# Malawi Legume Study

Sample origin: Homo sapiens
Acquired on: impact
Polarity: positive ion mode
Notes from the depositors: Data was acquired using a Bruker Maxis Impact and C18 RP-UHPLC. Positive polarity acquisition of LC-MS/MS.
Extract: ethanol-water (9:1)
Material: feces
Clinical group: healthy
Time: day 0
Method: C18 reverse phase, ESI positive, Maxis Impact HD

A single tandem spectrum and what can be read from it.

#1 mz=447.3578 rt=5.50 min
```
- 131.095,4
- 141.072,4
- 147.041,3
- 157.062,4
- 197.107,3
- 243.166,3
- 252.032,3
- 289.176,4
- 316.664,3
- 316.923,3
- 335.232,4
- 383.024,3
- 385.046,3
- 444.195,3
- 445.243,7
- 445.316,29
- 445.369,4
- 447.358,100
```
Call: Best ion formula, uncertain: C25H48N2NaO3+. Another ion of the same compound would help confirm this.
